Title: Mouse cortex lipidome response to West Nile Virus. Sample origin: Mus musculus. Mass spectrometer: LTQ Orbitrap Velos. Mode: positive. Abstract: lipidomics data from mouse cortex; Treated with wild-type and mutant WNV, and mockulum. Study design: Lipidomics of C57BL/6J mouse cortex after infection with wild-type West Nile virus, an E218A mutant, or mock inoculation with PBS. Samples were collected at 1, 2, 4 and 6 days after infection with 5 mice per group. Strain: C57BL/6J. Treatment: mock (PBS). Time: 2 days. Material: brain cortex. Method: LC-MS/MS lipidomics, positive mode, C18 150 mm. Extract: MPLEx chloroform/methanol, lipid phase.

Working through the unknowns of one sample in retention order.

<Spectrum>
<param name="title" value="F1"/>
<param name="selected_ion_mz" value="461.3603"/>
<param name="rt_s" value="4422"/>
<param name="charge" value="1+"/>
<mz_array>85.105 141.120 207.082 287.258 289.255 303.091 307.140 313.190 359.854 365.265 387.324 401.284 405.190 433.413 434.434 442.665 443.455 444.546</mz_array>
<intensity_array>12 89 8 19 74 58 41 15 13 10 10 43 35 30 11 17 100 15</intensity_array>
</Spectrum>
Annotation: Best ion formula, uncertain: C29H49O4+. Much of the strong signal is not assigned to this ion.

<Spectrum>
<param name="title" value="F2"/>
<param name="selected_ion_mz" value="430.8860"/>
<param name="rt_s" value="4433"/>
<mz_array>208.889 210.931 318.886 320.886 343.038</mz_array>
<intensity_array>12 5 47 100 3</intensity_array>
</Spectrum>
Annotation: Likely inorganic or metal-containing ion. A better scan would help confirm this.

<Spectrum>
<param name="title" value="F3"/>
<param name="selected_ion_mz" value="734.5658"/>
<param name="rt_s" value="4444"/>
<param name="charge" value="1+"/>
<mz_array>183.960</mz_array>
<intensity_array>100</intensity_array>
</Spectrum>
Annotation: Best ion formula, uncertain: C40H81NO8P+. A better scan would help confirm this. Much of the strong signal is not assigned to this ion.
